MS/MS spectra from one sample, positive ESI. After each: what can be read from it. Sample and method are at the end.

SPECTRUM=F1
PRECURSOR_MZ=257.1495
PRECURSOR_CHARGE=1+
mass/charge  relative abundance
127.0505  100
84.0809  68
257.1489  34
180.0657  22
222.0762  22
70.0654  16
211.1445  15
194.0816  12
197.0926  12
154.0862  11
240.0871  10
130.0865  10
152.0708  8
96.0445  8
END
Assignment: C12H21N2O4+; most likely C12H20N2O4 as [M+H]+. No structure assigned. Estimated probability 0.84. RT 0.4 min.
Assigned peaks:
m/z 70.0654 C4H8N+
m/z 84.0809 C5H10N+
m/z 96.0445 C5H6NO+
m/z 127.0505 C5H7N2O2+
m/z 130.0865 C6H12NO2+
m/z 152.0708 C8H10NO2+
m/z 154.0862 C8H12NO2+
m/z 180.0657 C9H10NO3+
m/z 194.0816 C10H12NO3+
m/z 197.0926 C9H13N2O3+
m/z 211.1445 C11H19N2O2+
m/z 257.1489 C12H21N2O4+ precursor

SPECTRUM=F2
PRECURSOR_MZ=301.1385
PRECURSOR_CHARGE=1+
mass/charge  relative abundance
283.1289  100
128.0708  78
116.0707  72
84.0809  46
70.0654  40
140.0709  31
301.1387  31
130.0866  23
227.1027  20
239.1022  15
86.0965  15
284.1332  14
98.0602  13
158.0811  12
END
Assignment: C13H21N2O6+; most likely C13H20N2O6 as [M+H]+. No structure assigned. Estimated probability 0.78. RT 0.5 min.
Assigned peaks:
m/z 70.0654 C4H8N+
m/z 84.0809 C5H10N+
m/z 86.0965 C5H12N+
m/z 98.0602 C5H8NO+
m/z 116.0707 C5H10NO2+
m/z 128.0708 C6H10NO2+
m/z 130.0866 C6H12NO2+
m/z 140.0709 C7H10NO2+
m/z 158.0811 C7H12NO3+
m/z 227.1027 C10H15N2O4+
m/z 239.1022 C11H15N2O4+
m/z 283.1289 C13H19N2O5+
m/z 301.1387 C13H21N2O6+ precursor

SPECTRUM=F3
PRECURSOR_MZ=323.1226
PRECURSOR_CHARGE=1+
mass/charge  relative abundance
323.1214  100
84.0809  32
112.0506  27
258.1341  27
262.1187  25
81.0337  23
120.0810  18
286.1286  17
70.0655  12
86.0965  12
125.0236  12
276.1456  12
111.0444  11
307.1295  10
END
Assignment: Low-mass fragments fit 125.0236 C6H5O3+, 120.0810 C8H10N+, 112.0506 C4H6N3O+, 111.0444 C6H7O2+, 86.0965 C5H12N+, 84.0809 C5H10N+, 81.0337 C5H5O+, 70.0655 C4H8N+. RT 0.6 min.

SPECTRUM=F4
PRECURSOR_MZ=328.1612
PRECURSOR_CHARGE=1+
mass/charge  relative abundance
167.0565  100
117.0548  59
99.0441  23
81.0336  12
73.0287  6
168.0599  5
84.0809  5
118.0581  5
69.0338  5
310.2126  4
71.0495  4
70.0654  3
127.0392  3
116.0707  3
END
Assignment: Likely siloxane background ion. Estimated probability 0.95. RT 0.8 min.

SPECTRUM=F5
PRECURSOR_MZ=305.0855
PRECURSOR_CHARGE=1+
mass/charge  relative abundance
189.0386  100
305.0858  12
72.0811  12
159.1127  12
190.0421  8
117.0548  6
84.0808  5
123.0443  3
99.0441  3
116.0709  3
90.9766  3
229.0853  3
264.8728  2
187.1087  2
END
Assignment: Ion formula probably C11H14N4NaO5+. Estimated probability 0.58. RT 0.8 min.
Assigned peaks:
m/z 72.0811 C4H10N+
m/z 84.0808 C5H10N+
m/z 117.0548 C5H9O3+
m/z 189.0386 C6H6N4NaO2+
m/z 305.0858 C11H14N4NaO5+ precursor
Chance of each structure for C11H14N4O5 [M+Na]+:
Cn1c(=O)[nH]c2c(ncn2C2CC(O)C(CO)O2)c1=O (19%)
Cn1c(=O)[nH]c(=O)c2ncn(C3CC(O)C(CO)O3)c21 (6%)
COc1nc2c(ncn2C2CC(O)C(CO)O2)c(=O)[nH]1 (4%)
other (71%)

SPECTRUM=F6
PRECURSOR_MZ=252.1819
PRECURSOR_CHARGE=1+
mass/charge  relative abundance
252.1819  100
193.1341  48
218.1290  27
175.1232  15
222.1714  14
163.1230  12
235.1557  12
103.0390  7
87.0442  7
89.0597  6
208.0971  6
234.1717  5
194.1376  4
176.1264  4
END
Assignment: Ion formula probably C12H22N5O+. Estimated probability 0.68. RT 1.1 min.
Assigned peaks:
m/z 163.1230 C10H15N2+
m/z 175.1232 C11H15N2+
m/z 193.1341 C11H17N2O+
m/z 222.1714 C11H20N5+
m/z 234.1717 C12H20N5+
m/z 235.1557 C12H19N4O+
m/z 252.1819 C12H22N5O+ precursor
Chance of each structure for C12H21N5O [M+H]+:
Arglecin, CC(C)Cc1ncc(CCCNC(=N)N)[nH]c1=O (26%)
CC(C)C1C(=O)C(CCCNC(=N)N)=NC=C1N (13%)
other (61%)

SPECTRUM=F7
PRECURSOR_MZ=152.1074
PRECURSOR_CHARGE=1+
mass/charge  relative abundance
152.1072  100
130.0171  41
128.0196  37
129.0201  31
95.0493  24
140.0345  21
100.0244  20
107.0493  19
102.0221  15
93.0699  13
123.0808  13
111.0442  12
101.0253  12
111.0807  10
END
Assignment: Ion formula probably C9H14NO+. A better scan would help confirm this. RT 1.7 min.

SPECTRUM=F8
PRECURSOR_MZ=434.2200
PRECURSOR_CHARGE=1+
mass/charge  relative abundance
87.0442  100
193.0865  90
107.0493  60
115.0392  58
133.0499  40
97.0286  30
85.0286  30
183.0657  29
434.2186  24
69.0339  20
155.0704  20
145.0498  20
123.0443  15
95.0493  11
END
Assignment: Candidate ion formulas, none certain: C20H36NO7S+, score 0.14. Low-mass fragments fit 155.0704 C8H11O3+, 145.0498 C6H9O4+, 133.0499 C5H9O4+, 123.0443 C7H7O2+, 115.0392 C5H7O3+, 107.0493 C7H7O+, 97.0286 C5H5O2+, 95.0493 C6H7O+, 87.0442 C4H7O2+, 85.0286 C4H5O2+, 69.0339 C4H5O+. RT 2.6 min.

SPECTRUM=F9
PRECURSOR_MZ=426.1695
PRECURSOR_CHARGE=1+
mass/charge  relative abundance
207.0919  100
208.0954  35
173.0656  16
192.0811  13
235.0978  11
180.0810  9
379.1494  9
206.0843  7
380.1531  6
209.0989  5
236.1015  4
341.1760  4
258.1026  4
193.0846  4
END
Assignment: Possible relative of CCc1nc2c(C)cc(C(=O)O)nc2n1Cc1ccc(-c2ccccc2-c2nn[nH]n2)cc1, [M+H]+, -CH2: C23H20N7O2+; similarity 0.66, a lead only. RT 3.9 min.

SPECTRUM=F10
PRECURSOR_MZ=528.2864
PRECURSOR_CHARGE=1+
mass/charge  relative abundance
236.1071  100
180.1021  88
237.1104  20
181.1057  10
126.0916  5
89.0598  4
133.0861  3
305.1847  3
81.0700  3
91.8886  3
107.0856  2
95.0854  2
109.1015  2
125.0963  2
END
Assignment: Ion formula probably C32H38N3O4+. This ion alone may not settle the call. Estimated probability 0.57. RT 4.4 min.
Assigned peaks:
m/z 126.0916 C7H12NO+
m/z 180.1021 C10H14NO2+
m/z 236.1071 C16H14NO+

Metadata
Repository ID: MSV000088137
